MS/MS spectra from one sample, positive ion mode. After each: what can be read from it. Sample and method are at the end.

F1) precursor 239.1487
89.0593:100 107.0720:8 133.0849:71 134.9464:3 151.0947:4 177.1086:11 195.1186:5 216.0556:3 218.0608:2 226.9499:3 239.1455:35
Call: Tentatively pentaethylene glycol, OCCOCCOCCOCCOCCO (C10H22O6, [M+H]+). A better scan would help confirm this. Elutes at 1.6 min.
Assigned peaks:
89.0593 = C4H9O2+
133.0849 = C6H13O3+
239.1455 = C10H23O6+ (precursor)
Candidates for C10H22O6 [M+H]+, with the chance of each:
pentaethylene glycol, OCCOCCOCCOCCOCCO 0.63
not listed 0.37

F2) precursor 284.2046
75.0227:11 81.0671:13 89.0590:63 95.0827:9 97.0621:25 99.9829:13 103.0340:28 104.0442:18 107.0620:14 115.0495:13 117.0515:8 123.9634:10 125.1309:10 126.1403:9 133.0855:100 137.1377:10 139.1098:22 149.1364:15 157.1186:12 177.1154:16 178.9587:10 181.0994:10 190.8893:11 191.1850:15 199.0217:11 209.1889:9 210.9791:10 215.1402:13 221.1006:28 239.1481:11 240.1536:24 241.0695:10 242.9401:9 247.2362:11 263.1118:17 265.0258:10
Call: Small ions: 125.1309 C9H17+. Elutes at 1.6 min.

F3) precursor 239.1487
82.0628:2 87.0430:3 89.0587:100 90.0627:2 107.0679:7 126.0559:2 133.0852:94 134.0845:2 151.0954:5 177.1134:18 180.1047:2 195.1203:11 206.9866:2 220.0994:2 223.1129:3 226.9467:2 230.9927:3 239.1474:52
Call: Tentatively pentaethylene glycol, OCCOCCOCCOCCOCCO (C10H22O6, [M+H]+). A better scan would help confirm this. Elutes at 1.6 min.
Assigned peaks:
89.0587 = C4H9O2+
133.0852 = C6H13O3+
151.0954 = C6H15O4+ loss of C4H8O2
239.1474 = C10H23O6+ (precursor)
Candidates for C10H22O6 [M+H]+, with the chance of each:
pentaethylene glycol, OCCOCCOCCOCCOCCO 0.63
not listed 0.37

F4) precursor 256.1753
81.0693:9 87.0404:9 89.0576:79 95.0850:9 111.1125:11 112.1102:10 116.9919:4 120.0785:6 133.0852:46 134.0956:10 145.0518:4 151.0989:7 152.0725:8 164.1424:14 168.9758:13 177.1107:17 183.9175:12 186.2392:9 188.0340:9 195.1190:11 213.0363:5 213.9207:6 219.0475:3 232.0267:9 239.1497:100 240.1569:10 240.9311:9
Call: The ion is C10H26NO6+. A better scan would help confirm this. Elutes at 1.6 min.

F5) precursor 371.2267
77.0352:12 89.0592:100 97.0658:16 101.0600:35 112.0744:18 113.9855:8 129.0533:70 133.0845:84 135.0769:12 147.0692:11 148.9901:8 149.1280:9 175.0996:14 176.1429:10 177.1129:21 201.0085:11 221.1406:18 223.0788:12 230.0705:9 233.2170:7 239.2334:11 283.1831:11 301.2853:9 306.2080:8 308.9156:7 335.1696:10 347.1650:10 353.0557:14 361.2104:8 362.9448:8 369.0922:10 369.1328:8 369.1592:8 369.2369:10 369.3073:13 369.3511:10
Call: Tentative composition C16H35O9+. Elutes at 1.7 min.
Assigned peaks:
89.0592 = C4H9O2+
101.0600 = C5H9O2+
129.0533 = C6H9O3+
133.0845 = C6H13O3+

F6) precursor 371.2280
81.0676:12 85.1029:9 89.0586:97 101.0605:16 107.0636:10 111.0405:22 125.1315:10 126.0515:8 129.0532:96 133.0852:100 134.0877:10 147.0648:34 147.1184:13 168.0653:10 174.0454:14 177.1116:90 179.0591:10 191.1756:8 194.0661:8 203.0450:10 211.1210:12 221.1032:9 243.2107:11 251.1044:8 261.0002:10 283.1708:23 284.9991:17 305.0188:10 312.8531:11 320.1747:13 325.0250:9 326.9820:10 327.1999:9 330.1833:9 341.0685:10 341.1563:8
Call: Tentative composition C16H35O9+. Elutes at 1.7 min.
Assigned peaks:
89.0586 = C4H9O2+
125.1315 = C9H17+
129.0532 = C6H9O3+
133.0852 = C6H13O3+
147.0648 = C6H11O4+
177.1116 = C8H17O4+
327.1999 = C14H31O8+ loss of C2H4O

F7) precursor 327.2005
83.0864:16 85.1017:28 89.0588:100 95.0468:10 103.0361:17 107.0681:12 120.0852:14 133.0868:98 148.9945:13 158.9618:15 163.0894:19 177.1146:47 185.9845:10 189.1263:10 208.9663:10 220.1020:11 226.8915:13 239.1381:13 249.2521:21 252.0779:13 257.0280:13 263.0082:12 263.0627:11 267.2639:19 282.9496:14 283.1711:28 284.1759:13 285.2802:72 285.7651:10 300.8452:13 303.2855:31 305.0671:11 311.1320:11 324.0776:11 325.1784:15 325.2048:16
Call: Tentative composition C14H31O8+. May be an in-source fragment. Much of the strong signal is not assigned to this ion. Elutes at 1.7 min.

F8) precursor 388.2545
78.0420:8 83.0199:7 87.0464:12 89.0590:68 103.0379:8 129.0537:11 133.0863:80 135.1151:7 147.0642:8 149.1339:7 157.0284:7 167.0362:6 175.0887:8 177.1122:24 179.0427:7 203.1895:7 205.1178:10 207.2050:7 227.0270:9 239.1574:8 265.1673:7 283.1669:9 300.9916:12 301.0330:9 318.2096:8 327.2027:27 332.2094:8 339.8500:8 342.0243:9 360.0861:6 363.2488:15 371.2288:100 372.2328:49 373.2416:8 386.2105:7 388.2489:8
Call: Tentative composition C16H38NO9+. A better scan would help confirm this. Elutes at 1.8 min.

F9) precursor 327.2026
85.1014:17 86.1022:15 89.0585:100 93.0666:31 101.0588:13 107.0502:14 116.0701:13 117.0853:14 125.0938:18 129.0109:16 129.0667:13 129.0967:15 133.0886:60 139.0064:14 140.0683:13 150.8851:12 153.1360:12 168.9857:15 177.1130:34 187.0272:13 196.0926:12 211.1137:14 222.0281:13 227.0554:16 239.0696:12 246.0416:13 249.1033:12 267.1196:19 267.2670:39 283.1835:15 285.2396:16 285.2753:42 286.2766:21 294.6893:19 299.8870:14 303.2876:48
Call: Tentative composition C14H31O8+. A better scan would help confirm this. Much of the strong signal is not assigned to this ion. Elutes at 1.8 min.

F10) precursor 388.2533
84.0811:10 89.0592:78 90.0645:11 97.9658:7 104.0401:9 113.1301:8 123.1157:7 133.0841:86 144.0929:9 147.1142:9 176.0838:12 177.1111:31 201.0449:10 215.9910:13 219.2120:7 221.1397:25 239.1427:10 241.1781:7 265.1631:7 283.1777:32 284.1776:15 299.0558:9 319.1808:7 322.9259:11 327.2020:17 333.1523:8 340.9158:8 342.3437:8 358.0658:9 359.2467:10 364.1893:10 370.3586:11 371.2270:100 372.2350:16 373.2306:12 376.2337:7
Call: Tentative composition C16H38NO9+. Elutes at 1.8 min.
Assigned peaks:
89.0592 = C4H9O2+
123.1157 = C9H15+
177.1111 = C8H17O4+
241.1781 = C14H25O3+
283.1777 = C15H25NO4+•
371.2270 = C16H35O9+ loss of NH3

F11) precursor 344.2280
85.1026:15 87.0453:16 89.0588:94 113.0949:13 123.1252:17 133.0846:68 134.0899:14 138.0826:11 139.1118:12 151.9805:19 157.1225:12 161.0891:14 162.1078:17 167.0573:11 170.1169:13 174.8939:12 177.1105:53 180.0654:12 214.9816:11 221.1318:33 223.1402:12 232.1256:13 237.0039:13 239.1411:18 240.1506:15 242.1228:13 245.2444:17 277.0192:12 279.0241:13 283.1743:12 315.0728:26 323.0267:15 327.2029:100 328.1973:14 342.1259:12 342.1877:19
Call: Tentative composition C14H34NO8+. Elutes at 1.8 min.

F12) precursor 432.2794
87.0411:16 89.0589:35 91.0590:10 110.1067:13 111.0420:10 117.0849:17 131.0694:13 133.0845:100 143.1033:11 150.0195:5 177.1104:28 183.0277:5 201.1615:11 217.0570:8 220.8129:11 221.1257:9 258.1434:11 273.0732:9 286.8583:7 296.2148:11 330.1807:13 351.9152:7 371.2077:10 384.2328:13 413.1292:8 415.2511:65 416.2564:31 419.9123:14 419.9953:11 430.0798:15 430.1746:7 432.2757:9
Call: Tentative composition C18H42NO10+. Elutes at 1.8 min.
Assigned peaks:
89.0589 = C4H9O2+
131.0694 = C6H11O3+
133.0845 = C6H13O3+
177.1104 = C8H17O4+
183.0277 = C8H7O5+
415.2511 = C18H39O10+ loss of NH3
432.2757 = C18H42NO10+ (precursor)

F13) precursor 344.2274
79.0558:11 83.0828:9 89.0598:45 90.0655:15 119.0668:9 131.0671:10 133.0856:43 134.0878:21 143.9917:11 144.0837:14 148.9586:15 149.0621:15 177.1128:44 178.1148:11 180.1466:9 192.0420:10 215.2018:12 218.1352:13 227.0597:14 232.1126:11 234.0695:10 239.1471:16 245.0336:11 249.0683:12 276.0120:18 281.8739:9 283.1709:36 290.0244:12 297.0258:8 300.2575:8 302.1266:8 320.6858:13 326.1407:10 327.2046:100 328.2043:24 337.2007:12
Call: Tentative composition C14H34NO8+. Elutes at 1.8 min.

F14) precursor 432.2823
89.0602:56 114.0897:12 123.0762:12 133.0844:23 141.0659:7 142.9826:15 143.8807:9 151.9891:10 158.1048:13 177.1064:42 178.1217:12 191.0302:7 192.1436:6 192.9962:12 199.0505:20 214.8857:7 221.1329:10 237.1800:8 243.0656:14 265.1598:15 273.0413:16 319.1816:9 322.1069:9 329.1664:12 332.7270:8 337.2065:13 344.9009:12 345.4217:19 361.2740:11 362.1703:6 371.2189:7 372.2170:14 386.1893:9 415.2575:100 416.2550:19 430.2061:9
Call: Tentative composition C22H39N3NaO4+. Elutes at 1.8 min.

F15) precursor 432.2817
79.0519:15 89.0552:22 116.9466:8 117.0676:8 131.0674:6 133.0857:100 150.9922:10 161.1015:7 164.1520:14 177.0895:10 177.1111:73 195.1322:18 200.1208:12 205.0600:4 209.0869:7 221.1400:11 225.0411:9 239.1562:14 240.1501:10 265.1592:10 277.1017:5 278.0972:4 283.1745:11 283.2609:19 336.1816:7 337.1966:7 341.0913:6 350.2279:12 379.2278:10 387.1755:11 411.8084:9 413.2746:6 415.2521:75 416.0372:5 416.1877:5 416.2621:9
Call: Tentative composition C18H42NO10+. A better scan would help confirm this. Elutes at 1.8 min.
Assigned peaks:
133.0857 = C6H13O3+
177.0895 = C11H13O2+
177.1111 = C8H17O4+
221.1400 = C13H19NO2+•
283.1745 = C12H27O7+
415.2521 = C18H39O10+ loss of NH3

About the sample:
Organism or sample type: Homo sapiens
MS platform: maXis
Study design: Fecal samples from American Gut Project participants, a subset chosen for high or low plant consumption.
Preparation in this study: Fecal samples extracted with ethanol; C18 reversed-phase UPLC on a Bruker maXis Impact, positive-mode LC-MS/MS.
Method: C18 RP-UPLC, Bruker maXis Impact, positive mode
Material: feces
Extract: ethanol
Study: AGP high/low plant consumption subset
